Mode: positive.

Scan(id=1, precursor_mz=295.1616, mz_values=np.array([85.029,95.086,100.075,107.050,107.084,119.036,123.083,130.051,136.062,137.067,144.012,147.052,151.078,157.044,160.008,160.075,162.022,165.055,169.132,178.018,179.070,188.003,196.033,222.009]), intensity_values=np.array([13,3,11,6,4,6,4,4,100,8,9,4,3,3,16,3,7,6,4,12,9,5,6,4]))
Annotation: Fragments with one fitting formula: 136.062 C5H6N5+, 85.029 C4H5O2+. Observed at 68 s.

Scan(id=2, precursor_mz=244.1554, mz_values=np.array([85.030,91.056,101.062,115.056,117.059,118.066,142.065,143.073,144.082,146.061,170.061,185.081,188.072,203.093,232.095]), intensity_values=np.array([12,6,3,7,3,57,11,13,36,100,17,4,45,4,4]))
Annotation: Ion formula probably C12H22NO4+. This spectrum alone may not be enough to confirm it. (p = 0.64). Observed at 83 s.
Peaks: 85.030 = C4H5O2+ (loss of C8H17NO2) | 91.056 = C7H7+ (loss of C5H15NO4) | 118.066 = C8H8N+ (loss of C4H14O4) | 142.065 = C10H8N+ (loss of C2H14O4) | 143.073 = C10H9N+• | 144.082 = C10H10N+ (loss of C2H12O4) | 146.061 = C9H8NO+ (loss of C3H14O3)

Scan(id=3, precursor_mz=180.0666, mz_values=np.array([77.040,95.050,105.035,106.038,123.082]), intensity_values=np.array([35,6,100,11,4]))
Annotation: Mass differences fit C2H5NO2 to 105.035. Fragments with one fitting formula: 95.050 C6H7O+. Observed at 90 s.

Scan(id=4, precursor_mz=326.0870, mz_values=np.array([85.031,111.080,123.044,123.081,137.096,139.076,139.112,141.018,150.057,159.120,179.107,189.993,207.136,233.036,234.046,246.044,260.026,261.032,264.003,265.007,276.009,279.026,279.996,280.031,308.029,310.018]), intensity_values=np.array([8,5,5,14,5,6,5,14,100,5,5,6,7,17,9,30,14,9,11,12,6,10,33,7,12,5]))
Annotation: C14H16NO8+; most likely C14H15NO8 as [M+H]+. No structure assigned. Observed at 99 s.

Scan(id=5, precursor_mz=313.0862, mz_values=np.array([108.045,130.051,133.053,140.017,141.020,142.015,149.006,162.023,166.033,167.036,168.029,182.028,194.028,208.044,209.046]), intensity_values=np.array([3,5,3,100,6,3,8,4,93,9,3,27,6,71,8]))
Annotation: [M+H]+ of C13H16N2O5S; best candidate, uncertain: Acetaminophen mercapturate, CC(=O)Nc1ccc(O)c(SCC(NC(C)=O)C(=O)O)c1. Likely class: Carboxylic acids and derivatives. (p = 0.63). Observed at 108 s.
Candidates for C13H16N2O5S [M+H]+, with the chance of each: Acetaminophen mercapturate, CC(=O)Nc1ccc(O)c(SCC(NC(C)=O)C(=O)O)c1: 63% | none of these: 37%
Peaks: 130.051 = C5H8NO3+ (loss of C8H9NO2S) | 140.017 = C6H6NOS+ (loss of C7H11NO4) | 149.006 = C8H5OS+ (loss of C5H12N2O4) | 162.023 = C5H8NO3S+ (loss of C8H9NO2) | 166.033 = C8H8NOS+ (loss of C5H9NO4) | 182.028 = C8H8NO2S+ (loss of C5H9NO3) | 194.028 = C9H8NO2S+ (loss of C4H9NO3) | 208.044 = C10H10NO2S+ (loss of C3H7NO3)

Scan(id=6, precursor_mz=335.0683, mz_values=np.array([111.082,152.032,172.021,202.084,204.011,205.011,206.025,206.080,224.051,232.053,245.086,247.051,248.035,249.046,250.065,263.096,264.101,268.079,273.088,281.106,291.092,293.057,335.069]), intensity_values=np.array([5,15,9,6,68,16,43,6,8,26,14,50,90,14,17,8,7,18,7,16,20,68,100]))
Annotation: Ion formula C13H16N2NaO5S+; adduct and structure open. Observed at 109 s.

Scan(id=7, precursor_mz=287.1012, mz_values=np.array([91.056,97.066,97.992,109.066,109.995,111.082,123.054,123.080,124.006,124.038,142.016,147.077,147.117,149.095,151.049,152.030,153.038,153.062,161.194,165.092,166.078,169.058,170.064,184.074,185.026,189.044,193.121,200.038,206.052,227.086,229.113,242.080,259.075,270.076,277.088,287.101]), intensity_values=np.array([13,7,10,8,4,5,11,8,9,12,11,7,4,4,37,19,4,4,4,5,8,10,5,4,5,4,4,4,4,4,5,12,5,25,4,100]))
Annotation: [M+Na]+ of C13H16N2O4; best candidate, uncertain: Phenylacetylglutamine, NC(=O)CCC(NC(=O)Cc1ccccc1)C(=O)O. Likely class: Carboxylic acids and derivatives. (p = 0.58). Observed at 110 s.
Candidates for C13H16N2O4 [M+Na]+, with the chance of each: Phenylacetylglutamine, NC(=O)CCC(NC(=O)Cc1ccccc1)C(=O)O: 58% | none of these: 42%
Peaks: 91.056 = C7H7+ (loss of C6H9N2NaO4) | 97.066 = C6H9O+ (loss of C7H7N2NaO3) | 109.066 = C7H9O+ (loss of C6H7N2NaO3) | 111.082 = C7H11O+ (loss of C6H5N2NaO3) | 123.054 = C4H8N2NaO+ (loss of C9H8O3) | 124.038 = C4H7NNaO2+ (loss of C9H9NO2) | 147.077 = C5H11N2O3+ (loss of C8H5NaO) | 147.117 = C11H15+ (loss of C2HN2NaO4) | 151.049 = C5H8N2NaO2+ (loss of C8H8O2) | 165.092 = C10H13O2+ (loss of C3H3N2NaO2) | 184.074 = C10H11NNaO+ (loss of C3H5NO3) | 242.080 = C12H13NNaO3+ (loss of CH3NO) | 270.076 = C13H13NNaO4+ (loss of NH3) | 287.101 = precursor

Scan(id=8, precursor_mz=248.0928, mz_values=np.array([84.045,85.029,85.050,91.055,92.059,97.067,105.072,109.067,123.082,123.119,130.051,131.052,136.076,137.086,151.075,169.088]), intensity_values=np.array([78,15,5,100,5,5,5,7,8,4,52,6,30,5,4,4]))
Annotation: [M+H-H2O]+ of C13H15NO5; a weak lead is N-Phenylacetylglutamic acid, O=C(O)CCC(NC(=O)Cc1ccccc1)C(=O)O or something close to it. Likely class: Carboxylic acids and derivatives. (p = 0.60). Observed at 112 s.
Candidates for C13H15NO5 [M+H-H2O]+, with the chance of each: N-Phenylacetylglutamic acid, O=C(O)CCC(NC(=O)Cc1ccccc1)C(=O)O: 43% | none of these: 57%
Peaks: 84.045 = C4H6NO+ (loss of C9H8O3) | 85.029 = C4H5O2+ (loss of C9H9NO2) | 91.055 = C7H7+ (loss of C6H7NO4) | 130.051 = C5H8NO3+ (loss of C8H6O) | 136.076 = C8H10NO+ (loss of C5H4O3)

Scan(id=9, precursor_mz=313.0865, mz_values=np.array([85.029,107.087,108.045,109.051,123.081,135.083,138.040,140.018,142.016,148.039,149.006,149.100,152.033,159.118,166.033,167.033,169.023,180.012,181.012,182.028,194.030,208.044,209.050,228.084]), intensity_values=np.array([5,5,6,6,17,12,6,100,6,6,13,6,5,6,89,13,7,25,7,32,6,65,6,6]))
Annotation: [M+H]+ of C13H16N2O5S; a weak lead is Acetaminophen mercapturate, CC(=O)Nc1ccc(O)c(SCC(NC(C)=O)C(=O)O)c1 or something close to it. Likely class: Carboxylic acids and derivatives. (p = 0.52). Observed at 136 s.
Candidates for C13H16N2O5S [M+H]+, with the chance of each: Acetaminophen mercapturate, CC(=O)Nc1ccc(O)c(SCC(NC(C)=O)C(=O)O)c1: 45% | none of these: 55%
Peaks: 85.029 = C4H5O2+ | 107.087 = C8H11+ | 108.045 = C6H6NO+ | 109.051 = C3H9O4+ | 138.040 = C3H8NO5+ (loss of C10H9NS) | 140.018 = C6H6NOS+ (loss of C7H11NO4) | 148.039 = C8H6NO2+ (loss of C5H11NO3S) | 149.006 = C8H5OS+ (loss of C5H12N2O4) | 159.118 = C12H15+ (loss of CH2N2O5S) | 166.033 = C8H8NOS+ (loss of C5H9NO4) | 180.012 = C8H6NO2S+ (loss of C5H11NO3) | 182.028 = C8H8NO2S+ (loss of C5H9NO3) | 208.044 = C10H10NO2S+ (loss of C3H7NO3)

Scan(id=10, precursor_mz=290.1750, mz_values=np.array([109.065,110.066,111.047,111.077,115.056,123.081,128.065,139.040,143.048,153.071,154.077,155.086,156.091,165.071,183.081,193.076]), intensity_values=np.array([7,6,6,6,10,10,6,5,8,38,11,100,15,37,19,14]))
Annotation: Ion formula probably C17H24NO3+. (p = 0.89). Observed at 167 s.
Peaks: 109.065 = C7H9O+ (loss of C10H15NO2) | 115.056 = C9H7+ (loss of C8H17NO3) | 139.040 = C7H7O3+ (loss of C10H17N) | 153.071 = C12H9+ (loss of C5H15NO3) | 155.086 = C12H11+ (loss of C5H13NO3)

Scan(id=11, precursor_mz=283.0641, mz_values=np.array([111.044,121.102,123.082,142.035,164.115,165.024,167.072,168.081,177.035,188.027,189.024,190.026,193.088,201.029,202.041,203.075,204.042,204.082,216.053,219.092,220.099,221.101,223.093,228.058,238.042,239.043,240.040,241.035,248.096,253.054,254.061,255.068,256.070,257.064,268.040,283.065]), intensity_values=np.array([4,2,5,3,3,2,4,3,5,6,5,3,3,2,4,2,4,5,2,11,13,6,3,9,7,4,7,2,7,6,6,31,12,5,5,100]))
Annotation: Ion formula probably C16H12ClN2O+. Observed at 172 s.

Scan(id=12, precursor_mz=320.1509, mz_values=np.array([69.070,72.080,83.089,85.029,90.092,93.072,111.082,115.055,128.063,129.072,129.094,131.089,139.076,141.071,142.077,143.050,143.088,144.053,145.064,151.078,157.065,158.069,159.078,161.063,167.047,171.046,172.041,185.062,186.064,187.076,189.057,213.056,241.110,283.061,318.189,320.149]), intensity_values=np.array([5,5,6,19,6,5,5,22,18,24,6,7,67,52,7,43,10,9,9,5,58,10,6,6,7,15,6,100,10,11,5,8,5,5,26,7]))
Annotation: Fragments with one fitting formula: 141.071 C11H9+, 115.055 C9H7+, 90.092 C4H12NO+, 85.029 C4H5O2+, 69.070 C5H9+. Observed at 172 s.

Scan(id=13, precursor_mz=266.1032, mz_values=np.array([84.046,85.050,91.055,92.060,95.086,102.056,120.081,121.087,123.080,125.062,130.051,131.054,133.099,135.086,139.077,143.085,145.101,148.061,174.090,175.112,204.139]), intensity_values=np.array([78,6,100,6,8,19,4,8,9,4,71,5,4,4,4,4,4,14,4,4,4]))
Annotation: [M+H]+ of C13H15NO5, probably N-Phenylacetylglutamic acid, O=C(O)CCC(NC(=O)Cc1ccccc1)C(=O)O. Likely class: Carboxylic acids and derivatives. (p = 0.83). Observed at 184 s.
Candidates for C13H15NO5 [M+H]+, with the chance of each: N-Phenylacetylglutamic acid, O=C(O)CCC(NC(=O)Cc1ccccc1)C(=O)O: 83% | none of these: 17%
Peaks: 91.055 = C7H7+ benzyl/tropylium | 95.086 = C7H11+ (loss of C6H5NO5) | 102.056 = C4H8NO2+ (loss of C9H8O3) | 130.051 = C5H8NO3+ (loss of C8H8O2) | 139.077 = C8H11O2+ (loss of C5H5NO3) | 148.061 = C5H10NO4+ (*NC(CCC(=O)O)C(=O)O)

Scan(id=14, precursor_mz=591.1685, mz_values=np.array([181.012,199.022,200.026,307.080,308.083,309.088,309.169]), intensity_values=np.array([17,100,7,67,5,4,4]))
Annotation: Ion formula probably C26H32NaO14+. Likely class: Organooxygen compounds. (p = 0.90). Observed at 187 s.
Peaks: 181.012 = C6H6NaO5+ | 199.022 = C6H8NaO6+ | 307.080 = C13H16NaO7+

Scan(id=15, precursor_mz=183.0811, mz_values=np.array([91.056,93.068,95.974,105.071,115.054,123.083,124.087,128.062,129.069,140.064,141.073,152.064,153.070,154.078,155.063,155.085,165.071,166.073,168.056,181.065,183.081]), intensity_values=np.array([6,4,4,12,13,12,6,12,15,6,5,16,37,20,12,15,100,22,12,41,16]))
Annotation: Ion formula probably C13H11O+. This spectrum alone may not be enough to confirm it. (p = 0.84). Observed at 189 s.
Peaks: 128.062 = C10H8+• | 152.064 = C12H8+• | 153.070 = C12H9+ (loss of CH2O) | 154.078 = C12H10+• | 165.071 = C13H9+ (loss of H2O) | 183.081 = precursor

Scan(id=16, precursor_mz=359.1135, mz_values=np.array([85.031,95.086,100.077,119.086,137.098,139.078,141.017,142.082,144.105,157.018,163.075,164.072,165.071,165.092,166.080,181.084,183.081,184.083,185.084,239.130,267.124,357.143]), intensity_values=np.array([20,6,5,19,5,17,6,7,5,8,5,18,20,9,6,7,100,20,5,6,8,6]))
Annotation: Ion formula probably C19H19O7+. (p = 0.81). Observed at 190 s.
Candidates, with the chance of each: O=C(O)C1OC(Oc2ccc3c(c2)Cc2ccccc2-3)C(O)C(O)C1O as [M+H]+: 19% | O=C(O)C1OC(OCc2cccc(Oc3ccccc3)c2)C(O)C(O)C1O as [M+H-H2O]+: 4% | none of these: 77%
Peaks: 95.086 = C7H11+ | 119.086 = C9H11+ | 137.098 = C9H13O+ | 163.075 = C10H11O2+ (loss of C9H8O5) | 165.071 = C13H9+ (loss of C6H10O7) | 165.092 = C10H13O2+ (loss of C9H6O5) | 183.081 = C13H11O+ (loss of C6H8O6)

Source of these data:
Listed for the study as a whole: Homo sapiens, Vigna unguiculata
Mass spectrometer: maXis
Study design: Untargeted mass spectrometry of methanol extracts from legume (cowpea) food samples, part of a legume consumption study that also involved human urine. Samples are cowpea varieties and a few complex food samples, with blanks.
Run details: extract: methanol
Data set: legume consumption untargeted MS data
